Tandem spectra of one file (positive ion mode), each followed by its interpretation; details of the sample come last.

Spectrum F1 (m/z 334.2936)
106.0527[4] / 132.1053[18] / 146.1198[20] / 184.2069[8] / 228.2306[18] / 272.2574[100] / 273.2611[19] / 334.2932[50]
[M+H]+ of C18H39NO4; a weak lead is 2-[2-[decyl-[2-(2-hydroxyethoxy)ethyl]amino]ethoxy]ethanol, CCCCCCCCCCN(CCOCCO)CCOCCO or something close to it. Likely class: Organonitrogen compounds. This scan alone may not settle the call. Confidence 0.69. Elutes at 4.4 min.
Peak assignments: 184.2069: C12H26N+ | 272.2574: C16H34NO2+ (loss of C2H6O2) | 334.2932: C18H40NO4+ precursor
Structure candidates for C18H39NO4 [M+H]+, most likely first: 2-[2-[decyl-[2-(2-hydroxyethoxy)ethyl]amino]ethoxy]ethanol, CCCCCCCCCCN(CCOCCO)CCOCCO, p=0.69 | not listed, p=0.31

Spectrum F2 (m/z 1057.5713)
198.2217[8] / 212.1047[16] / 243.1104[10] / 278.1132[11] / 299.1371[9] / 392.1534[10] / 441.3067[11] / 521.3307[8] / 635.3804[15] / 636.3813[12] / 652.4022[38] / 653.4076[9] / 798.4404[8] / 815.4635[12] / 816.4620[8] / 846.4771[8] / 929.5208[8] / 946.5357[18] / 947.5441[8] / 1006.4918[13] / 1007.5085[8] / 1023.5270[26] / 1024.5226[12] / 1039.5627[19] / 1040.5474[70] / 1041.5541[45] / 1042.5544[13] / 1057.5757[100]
C49H77N12O14+; most likely C49H76N12O14 as [M+H]+. No structure assigned. Confidence 0.74. Elutes at 4.7 min.
Peak assignments: 198.2217: C13H28N+ | 212.1047: C9H14N3O3+ | 1023.5270: C48H71N12O13+ (loss of CH6O) | 1039.5627: C49H75N12O13+ (loss of H2O) | 1040.5474: C49H74N11O14+ (loss of NH3) | 1057.5757: C49H77N12O14+ precursor

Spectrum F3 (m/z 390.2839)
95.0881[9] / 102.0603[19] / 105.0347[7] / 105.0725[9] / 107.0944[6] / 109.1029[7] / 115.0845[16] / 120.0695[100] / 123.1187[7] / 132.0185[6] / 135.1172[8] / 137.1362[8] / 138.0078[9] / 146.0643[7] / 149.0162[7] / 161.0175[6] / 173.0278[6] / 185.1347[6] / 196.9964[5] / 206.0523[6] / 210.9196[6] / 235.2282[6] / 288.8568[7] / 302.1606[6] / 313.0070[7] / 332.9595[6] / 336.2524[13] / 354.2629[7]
Composition C20H40NO6+; not identified further. This scan alone may not settle the call. Much of the strong signal is not assigned to this ion. Elutes at 4.0 min.

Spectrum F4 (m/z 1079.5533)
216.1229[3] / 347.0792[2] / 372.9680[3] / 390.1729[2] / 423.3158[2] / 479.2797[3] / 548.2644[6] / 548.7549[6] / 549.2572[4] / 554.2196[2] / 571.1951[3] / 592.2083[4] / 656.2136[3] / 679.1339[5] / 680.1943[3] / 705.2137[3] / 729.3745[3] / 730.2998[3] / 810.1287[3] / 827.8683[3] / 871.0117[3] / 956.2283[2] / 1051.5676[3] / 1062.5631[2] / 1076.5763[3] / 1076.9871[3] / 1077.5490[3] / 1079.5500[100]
Ion formula probably C49H76N12NaO14+. This ion alone may not settle the call. Elutes at 4.8 min.

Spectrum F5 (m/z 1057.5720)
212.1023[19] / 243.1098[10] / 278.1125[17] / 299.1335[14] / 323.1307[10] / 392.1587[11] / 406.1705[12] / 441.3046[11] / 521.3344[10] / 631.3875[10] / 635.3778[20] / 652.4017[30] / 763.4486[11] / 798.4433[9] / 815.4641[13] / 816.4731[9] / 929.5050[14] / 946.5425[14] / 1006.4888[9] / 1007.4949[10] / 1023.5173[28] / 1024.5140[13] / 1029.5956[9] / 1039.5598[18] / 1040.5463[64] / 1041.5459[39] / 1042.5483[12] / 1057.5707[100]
C49H77N12O14+; most likely C49H76N12O14 as [M+H]+. No structure assigned. Confidence 0.74. Elutes at 4.8 min.
Peak assignments: 1039.5598: C49H75N12O13+ (loss of H2O) | 1040.5463: C49H74N11O14+ (loss of NH3) | 1041.5459: C48H73N12O14+ (loss of CH4) | 1057.5707: C49H77N12O14+ precursor

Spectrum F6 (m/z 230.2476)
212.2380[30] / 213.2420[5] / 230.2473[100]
C14H32NO+; most likely C14H31NO as [M+H]+. No structure assigned. Confidence 0.72. Elutes at 4.9 min.
Peak assignments: 212.2380: C14H30N+ (loss of H2O) | 230.2473: C14H32NO+ precursor
Structure candidates for C14H31NO [M+H]+, most likely first: 12-(dimethylamino)dodecan-2-ol, CC(O)CCCCCCCCCCN(C)C, p=0.26 | 12-(dimethylamino)dodecan-6-ol, CCCCCC(O)CCCCCCN(C)C, p=0.10 | not listed, p=0.64

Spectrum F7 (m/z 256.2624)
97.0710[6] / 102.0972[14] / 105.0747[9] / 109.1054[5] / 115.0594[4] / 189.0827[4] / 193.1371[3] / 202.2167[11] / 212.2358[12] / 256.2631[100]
Ion formula probably C16H34NO+. This scan alone may not settle the call. Elutes at 4.9 min.

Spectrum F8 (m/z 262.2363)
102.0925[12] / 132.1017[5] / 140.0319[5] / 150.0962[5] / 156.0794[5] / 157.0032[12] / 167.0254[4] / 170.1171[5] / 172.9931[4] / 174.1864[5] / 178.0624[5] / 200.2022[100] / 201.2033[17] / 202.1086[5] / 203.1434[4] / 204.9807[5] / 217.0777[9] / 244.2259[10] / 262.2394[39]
Ranked ion formulas (unconfirmed): C14H32NO3+ 0.70. Under C14H32NO3+: peaks explained: 244.2259 C14H30NO2+, 200.2022 C12H26NO+, 174.1864 C10H24NO+, 132.1017 C6H14NO2+, 102.0925 C5H12NO+. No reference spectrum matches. Elutes at 3.6 min.

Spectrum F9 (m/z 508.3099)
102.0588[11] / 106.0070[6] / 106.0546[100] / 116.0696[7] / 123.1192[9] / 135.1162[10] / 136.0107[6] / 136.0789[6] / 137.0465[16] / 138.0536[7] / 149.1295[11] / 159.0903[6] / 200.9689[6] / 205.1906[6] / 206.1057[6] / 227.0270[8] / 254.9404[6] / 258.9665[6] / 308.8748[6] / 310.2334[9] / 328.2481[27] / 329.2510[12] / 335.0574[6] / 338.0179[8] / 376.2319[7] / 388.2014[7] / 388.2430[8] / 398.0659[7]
Ion formula probably C24H46NO10+. This scan alone may not settle the call. Much of the strong signal is not assigned to this ion. Elutes at 4.1 min.

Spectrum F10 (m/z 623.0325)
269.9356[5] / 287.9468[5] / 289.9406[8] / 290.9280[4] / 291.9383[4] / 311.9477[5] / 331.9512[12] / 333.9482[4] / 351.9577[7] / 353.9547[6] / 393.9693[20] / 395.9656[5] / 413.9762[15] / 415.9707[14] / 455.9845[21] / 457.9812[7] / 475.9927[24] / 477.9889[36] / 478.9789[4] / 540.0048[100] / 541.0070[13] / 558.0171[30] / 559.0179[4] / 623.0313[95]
Ranked ion formulas (unconfirmed): C21H19O22+ 0.14. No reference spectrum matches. Elutes at 4.9 min.

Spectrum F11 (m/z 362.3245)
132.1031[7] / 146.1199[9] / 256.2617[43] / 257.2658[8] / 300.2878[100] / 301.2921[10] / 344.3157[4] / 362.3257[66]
Ion formula probably C20H44NO4+. This scan alone may not settle the call. Elutes at 5.1 min.

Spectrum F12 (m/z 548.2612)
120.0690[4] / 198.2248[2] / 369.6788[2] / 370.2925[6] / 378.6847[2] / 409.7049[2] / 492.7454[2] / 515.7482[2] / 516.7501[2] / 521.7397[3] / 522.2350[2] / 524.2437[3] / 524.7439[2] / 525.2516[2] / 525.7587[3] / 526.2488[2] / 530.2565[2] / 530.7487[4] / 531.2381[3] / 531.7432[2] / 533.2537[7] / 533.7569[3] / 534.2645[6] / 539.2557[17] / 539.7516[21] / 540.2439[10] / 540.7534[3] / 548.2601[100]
Losses from the precursor: NH3 to 531.2381, H2O to 530.2565. No confident formula. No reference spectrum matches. Elutes at 4.8 min.

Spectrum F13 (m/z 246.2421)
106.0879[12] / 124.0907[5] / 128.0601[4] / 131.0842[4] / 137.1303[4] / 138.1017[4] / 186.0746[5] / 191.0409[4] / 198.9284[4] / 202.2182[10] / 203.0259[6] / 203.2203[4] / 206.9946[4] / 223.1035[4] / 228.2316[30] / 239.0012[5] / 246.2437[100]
C14H32NO2+; most likely C14H31NO2 as [M+H]+. No structure assigned. Elutes at 4.3 min.

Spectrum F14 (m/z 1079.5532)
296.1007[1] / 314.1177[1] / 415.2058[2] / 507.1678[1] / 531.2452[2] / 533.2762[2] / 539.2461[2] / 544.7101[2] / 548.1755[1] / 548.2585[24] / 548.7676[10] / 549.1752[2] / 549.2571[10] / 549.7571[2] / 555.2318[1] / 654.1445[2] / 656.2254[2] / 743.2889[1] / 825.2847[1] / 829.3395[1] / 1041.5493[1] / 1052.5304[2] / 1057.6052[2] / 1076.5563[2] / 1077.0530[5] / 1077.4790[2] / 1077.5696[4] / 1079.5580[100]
Ion formula probably C49H76N12NaO14+. This ion alone may not settle the call. Elutes at 4.8 min.

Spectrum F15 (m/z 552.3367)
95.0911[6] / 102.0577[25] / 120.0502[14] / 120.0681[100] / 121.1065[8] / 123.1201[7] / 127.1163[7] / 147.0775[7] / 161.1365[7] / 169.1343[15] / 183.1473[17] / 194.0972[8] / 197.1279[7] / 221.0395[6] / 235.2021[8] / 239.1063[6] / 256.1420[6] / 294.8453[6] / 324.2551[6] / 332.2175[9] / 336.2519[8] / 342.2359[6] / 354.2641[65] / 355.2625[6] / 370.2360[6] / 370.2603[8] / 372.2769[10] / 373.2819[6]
Ion formula probably C26H50NO11+. This scan alone may not settle the call. Much of the strong signal is not assigned to this ion. Elutes at 3.7 min.

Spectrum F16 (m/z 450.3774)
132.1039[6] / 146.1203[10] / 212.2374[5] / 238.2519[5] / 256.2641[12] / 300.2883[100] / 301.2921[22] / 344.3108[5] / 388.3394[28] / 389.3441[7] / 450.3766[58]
C24H52NO6+; most likely C24H51NO6 as [M+H]+. No structure assigned. Confidence 0.86. Elutes at 5.1 min.
Peak assignments: 212.2374: C14H30N+ | 238.2519: C16H32N+ | 256.2641: C16H34NO+ | 300.2883: C18H38NO2+ | 450.3766: C24H52NO6+ precursor
Structure candidates for C24H51NO6 [M+H]+, most likely first: CCCCCCCCCCCCN(CCOCCO)CCOCCOCCOCCO (in silico), p=0.16 | CCCCCCCCCCCCN(CCOCCOCCO)CCOCCOCCO, p=0.08 | not listed, p=0.76

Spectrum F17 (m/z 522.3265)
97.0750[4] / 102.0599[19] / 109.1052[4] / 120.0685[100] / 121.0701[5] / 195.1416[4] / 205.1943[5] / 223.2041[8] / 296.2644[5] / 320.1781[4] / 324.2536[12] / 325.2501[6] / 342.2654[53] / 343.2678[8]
Ion formula probably C25H48NO10+. This scan alone may not settle the call. Much of the strong signal is not assigned to this ion. Elutes at 4.2 min.

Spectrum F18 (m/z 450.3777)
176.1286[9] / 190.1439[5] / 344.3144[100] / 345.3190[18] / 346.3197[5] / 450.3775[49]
[M+H]+ of C24H51NO6; a weak lead is CCCCCCCCCCCCN(CCOCCOCCO)CCOCCOCCO or something close to it. Confidence 0.68. Elutes at 5.0 min.
Peak assignments: 176.1286: C8H18NO3+ | 190.1439: C9H20NO3+ | 344.3144: C20H42NO3+ | 450.3775: C24H52NO6+ precursor
Structure candidates for C24H51NO6 [M+H]+, most likely first: CCCCCCCCCCCCN(CCOCCOCCO)CCOCCOCCO, p=0.68 | not listed, p=0.32

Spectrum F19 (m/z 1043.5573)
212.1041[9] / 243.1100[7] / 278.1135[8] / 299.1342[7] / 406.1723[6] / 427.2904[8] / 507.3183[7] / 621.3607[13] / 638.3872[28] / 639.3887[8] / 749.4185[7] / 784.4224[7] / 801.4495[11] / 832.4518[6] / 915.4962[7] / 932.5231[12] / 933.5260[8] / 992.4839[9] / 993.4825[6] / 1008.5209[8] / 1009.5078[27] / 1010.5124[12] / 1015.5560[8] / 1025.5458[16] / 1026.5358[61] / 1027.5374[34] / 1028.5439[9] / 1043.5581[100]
[M+H]+ of C48H74N12O14; a weak lead is epichlicin, CCCCCCCCCCCC1CC(=O)NC(CC(N)=O)C(=O)NC(Cc2ccc(O)cc2)C(=O)NC(CC(N)=O)C(=O)NC(CCC(N)=O)C(=O)NC(CO)C(=O)NC(CC(N)=O)C(=O)N2CCCC2C(=O)N1 or something close to it. Confidence 0.51. Elutes at 4.6 min.
Peak assignments: 212.1041: C9H14N3O3+ | 1008.5209: C48H70N11O13+ (loss of H2O + NH3) | 1009.5078: C47H69N12O13+ (loss of CH6O) | 1015.5560: C47H75N12O13+ (loss of CO) | 1025.5458: C48H73N12O13+ (loss of H2O) | 1026.5358: C48H72N11O14+ (loss of NH3) | 1043.5581: C48H75N12O14+ precursor

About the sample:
Sample origin: Bacillus subtilis
Instrument: maXis
Sample: strain: EA-CB0015; genotype: morphotype T
Project: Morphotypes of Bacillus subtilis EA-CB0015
